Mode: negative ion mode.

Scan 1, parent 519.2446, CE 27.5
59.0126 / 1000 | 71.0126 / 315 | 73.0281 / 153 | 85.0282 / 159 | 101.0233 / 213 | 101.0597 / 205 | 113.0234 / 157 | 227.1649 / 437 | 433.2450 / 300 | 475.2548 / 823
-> Precursor loses CO2 to 475.2548, C3H2O3 to 433.2450. No confident formula. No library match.

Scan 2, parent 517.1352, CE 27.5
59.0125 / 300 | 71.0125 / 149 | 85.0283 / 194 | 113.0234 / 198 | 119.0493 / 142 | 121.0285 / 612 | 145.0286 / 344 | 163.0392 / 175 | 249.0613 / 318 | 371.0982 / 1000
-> Composition C25H25O12-; not identified further.

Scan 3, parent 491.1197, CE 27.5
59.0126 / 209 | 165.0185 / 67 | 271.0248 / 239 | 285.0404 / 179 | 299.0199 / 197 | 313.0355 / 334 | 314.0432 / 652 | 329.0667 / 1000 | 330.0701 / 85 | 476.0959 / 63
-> Tentatively Betuletrin, COc1cc2oc(-c3ccc(O)cc3)c(OC3OC(CO)C(O)C(O)C3O)c(=O)c2c(O)c1OC or a related isomer (C23H24O12, [M-H]-). Likely class: Flavonoids. (p = 0.51).
Fragment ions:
- 165.0185: C8H5O4-
- 285.0404: C15H9O6-
- 313.0355: C16H9O7- (loss of C7H14O5)
- 314.0432: C16H10O7-•
- 329.0667: C17H13O7- (loss of C6H10O5)

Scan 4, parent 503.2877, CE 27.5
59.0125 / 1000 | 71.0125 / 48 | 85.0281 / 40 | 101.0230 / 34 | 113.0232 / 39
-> Formula candidates: C26H39N4O6-, score 0.15. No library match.

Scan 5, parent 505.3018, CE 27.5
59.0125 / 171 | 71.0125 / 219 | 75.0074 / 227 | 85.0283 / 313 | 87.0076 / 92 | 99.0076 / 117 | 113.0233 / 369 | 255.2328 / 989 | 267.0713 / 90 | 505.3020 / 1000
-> Tentative composition C25H45O10-. This spectrum alone may not be enough to confirm it.

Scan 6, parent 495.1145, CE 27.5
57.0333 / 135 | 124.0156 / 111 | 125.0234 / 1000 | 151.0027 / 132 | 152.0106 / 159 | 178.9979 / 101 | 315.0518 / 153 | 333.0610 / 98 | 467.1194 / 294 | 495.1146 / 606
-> Likely formula C22H24O13 ([M-H]-, ion C22H23O13-).

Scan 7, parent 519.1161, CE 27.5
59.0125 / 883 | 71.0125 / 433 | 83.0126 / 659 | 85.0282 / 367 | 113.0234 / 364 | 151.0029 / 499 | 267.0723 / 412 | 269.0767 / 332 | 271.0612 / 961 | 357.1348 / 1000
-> Formula candidates: C26H23N4O4S2-, score 0.14. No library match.

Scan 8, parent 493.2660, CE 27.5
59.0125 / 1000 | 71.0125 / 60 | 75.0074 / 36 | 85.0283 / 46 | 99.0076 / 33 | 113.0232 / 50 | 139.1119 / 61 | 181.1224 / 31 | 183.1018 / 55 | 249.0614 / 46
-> Tentative composition C23H41O11-. This spectrum alone may not be enough to confirm it.

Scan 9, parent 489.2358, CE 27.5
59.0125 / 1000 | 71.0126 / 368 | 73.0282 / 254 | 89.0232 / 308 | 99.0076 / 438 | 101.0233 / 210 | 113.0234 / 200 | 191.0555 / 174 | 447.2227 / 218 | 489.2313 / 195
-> Formula candidates: C24H33N4O7-, score 0.09. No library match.

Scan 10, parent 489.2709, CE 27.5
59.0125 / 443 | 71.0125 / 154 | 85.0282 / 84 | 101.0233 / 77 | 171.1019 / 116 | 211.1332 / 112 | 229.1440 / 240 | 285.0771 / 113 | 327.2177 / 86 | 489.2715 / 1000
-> Precursor loses C6H10O5 to 327.2177. No confident formula. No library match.

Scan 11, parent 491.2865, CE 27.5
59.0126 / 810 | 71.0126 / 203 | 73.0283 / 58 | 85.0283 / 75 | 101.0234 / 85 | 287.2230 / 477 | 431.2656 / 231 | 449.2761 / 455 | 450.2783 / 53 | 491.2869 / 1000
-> Precursor loses C2H2O to 449.2761, C2H4O2 to 431.2656. No confident formula. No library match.

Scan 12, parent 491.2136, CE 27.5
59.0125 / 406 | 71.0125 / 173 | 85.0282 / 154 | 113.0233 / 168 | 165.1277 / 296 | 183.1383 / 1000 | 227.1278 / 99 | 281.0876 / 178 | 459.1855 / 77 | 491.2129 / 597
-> Formula candidates: C23H31N4O8-, score 0.14. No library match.

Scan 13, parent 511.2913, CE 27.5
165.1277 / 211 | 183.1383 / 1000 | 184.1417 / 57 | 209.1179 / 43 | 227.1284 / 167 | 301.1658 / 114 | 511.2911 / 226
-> Tentative composition C27H43O9-.
Fragment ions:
- 165.1277: C11H17O-
- 183.1383: C11H19O2-
- 209.1179: C12H17O3-
- 227.1284: C12H19O4-
- 301.1658: C15H25O6-
- 511.2911: C27H43O9- precursor

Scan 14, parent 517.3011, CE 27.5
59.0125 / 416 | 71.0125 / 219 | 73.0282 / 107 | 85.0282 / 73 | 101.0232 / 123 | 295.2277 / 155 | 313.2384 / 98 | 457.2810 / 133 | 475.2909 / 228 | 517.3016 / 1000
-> Precursor loses C2H2O to 475.2909, C2H4O2 to 457.2810. No confident formula. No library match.

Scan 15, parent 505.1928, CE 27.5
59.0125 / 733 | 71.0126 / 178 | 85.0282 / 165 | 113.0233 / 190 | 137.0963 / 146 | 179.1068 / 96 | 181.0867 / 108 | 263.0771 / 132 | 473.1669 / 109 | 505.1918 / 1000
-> Likely formula C22H34O13 ([M-H]-, ion C22H33O13-).

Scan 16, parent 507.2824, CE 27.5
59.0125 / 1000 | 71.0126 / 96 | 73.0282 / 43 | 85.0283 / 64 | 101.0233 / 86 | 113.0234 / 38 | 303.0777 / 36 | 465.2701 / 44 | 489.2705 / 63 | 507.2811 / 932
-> Formula candidates: C25H39N4O7-, score 0.37. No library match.

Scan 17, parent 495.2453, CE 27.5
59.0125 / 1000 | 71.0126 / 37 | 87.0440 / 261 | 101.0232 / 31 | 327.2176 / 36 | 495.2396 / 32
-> Composition C22H39O12-; not identified further.

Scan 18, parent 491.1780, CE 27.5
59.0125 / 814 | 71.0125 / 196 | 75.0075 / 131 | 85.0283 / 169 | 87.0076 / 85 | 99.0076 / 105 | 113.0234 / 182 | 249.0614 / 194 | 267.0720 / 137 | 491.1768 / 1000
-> Formula candidates: C22H27N4O9-, score 0.22. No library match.

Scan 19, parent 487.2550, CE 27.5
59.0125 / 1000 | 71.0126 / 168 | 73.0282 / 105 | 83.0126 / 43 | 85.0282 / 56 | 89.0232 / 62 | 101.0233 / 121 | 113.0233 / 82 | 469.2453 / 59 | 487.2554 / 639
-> Formula candidates: C25H35N4O6-, score 0.10. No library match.

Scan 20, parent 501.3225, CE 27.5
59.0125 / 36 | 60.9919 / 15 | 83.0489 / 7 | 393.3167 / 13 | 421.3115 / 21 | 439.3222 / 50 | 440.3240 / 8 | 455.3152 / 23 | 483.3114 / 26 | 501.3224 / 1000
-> Precursor loses H2O to 483.3114. No confident formula. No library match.

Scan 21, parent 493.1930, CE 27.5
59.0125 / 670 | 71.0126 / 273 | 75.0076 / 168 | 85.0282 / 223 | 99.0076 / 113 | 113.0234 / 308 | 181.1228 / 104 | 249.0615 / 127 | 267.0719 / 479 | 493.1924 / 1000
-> Formula candidates: C22H29N4O9-, score 0.11. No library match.

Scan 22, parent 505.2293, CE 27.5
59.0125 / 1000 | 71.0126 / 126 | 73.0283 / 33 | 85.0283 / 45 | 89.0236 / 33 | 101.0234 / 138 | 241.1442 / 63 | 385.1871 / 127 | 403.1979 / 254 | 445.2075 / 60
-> Tentative composition C23H37O12-. This spectrum alone may not be enough to confirm it.

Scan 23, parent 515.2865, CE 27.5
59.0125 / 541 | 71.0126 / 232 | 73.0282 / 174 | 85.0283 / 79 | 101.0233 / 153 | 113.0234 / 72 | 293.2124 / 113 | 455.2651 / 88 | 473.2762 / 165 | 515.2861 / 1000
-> Precursor loses C2H2O to 473.2762, C2H4O2 to 455.2651. No confident formula. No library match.

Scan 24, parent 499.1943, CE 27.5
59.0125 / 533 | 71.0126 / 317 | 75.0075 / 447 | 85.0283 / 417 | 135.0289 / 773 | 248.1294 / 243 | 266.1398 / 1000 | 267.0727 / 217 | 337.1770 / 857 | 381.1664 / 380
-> No confident formula. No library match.

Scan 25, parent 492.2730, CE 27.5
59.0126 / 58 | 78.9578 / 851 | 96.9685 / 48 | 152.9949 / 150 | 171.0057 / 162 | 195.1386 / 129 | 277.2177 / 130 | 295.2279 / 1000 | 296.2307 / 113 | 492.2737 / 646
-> A weak lead: LPE 18:2;O, C23H44NO8P, [M-H]-. (p = 0.83).
Fragment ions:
- 171.0057: C3H8O6P-
- 195.1386: C12H19O2-
- 277.2177: C18H29O2-
- 295.2279: C18H31O3- (loss of C5H12NO5P)
- 492.2737: C23H43NO8P- precursor

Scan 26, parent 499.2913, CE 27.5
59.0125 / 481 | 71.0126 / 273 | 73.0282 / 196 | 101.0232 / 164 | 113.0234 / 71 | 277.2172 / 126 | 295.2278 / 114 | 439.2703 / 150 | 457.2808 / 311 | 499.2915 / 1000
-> Precursor loses C2H2O to 457.2808, C2H4O2 to 439.2703. No confident formula. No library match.

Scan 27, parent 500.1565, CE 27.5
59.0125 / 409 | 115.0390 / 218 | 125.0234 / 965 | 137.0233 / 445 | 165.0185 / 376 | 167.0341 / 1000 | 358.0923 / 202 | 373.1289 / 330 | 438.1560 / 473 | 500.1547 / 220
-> No confident formula. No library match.

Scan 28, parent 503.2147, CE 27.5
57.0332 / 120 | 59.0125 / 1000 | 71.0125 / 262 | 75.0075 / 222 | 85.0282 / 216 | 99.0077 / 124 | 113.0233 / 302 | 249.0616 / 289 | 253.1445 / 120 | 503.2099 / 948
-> Formula candidates: C24H31N4O8-, score 0.12. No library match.

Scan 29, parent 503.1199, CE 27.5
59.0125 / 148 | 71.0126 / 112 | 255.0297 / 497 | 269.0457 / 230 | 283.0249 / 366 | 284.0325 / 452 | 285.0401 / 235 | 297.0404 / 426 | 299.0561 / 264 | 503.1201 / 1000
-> Tentatively Rhamnocitrin 3-(6''-acetylglucoside), COc1cc(O)c2c(=O)c(OC3OC(COC(C)=O)C(O)C(O)C3O)c(-c3ccc(O)cc3)oc2c1 or a related isomer (C24H24O12, [M-H]-). Likely class: Flavonoids. (p = 0.52).
Possible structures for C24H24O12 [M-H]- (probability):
- Rhamnocitrin 3-(6''-acetylglucoside), COc1cc(O)c2c(=O)c(OC3OC(COC(C)=O)C(O)C(O)C3O)c(-c3ccc(O)cc3)oc2c1 0.05
- COc1ccc(-c2oc3cc(O)cc(O)c3c(=O)c2OC2OC(COC(C)=O)C(O)C(O)C2O)cc1 (in silico) 0.05
- COc1ccc(-c2oc3cc(OC4OC(COC(C)=O)C(O)C(O)C4O)cc(O)c3c(=O)c2O)cc1 0.04
- none of these 0.86
Fragment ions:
- 269.0457: C15H9O5-
- 284.0325: C15H8O6-•
- 285.0401: C15H9O6-
- 297.0404: C16H9O6-
- 299.0561: C16H11O6-
- 503.1201: C24H23O12- precursor

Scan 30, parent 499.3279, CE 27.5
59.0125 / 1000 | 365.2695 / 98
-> Tentative composition C27H47O8-.

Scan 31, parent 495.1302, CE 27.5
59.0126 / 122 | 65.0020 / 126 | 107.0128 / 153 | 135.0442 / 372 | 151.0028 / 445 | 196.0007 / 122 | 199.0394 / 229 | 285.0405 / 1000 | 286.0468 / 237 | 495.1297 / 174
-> Formula candidates: C27H19N4O6-, score 0.22. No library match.

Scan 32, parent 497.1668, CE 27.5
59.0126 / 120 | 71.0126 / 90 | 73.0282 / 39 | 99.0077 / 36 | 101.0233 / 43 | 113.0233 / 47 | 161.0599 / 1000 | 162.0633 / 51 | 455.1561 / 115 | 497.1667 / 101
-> Likely formula C23H30O12 ([M-H]-, ion C23H29O12-). (p = 0.81).
Fragment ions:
- 161.0599: C10H9O2-
- 455.1561: C21H27O11- (loss of C2H2O)
- 497.1667: C23H29O12- precursor

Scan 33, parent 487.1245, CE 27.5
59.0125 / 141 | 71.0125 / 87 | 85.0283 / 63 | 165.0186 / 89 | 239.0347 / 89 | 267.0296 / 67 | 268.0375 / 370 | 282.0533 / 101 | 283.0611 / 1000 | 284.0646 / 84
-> No confident formula. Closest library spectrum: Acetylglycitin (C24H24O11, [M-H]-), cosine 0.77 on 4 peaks; too weak to name it.

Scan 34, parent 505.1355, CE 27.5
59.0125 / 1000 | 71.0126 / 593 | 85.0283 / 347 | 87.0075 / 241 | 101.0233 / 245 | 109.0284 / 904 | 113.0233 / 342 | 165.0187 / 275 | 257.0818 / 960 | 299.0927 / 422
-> No confident formula. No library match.

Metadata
Species named by the depositors: Sesbania cannabina
Acquired on: Q Exactive
Project: Reference metabolome of Sesbania cannabina, several tissues, redundant spectra removed
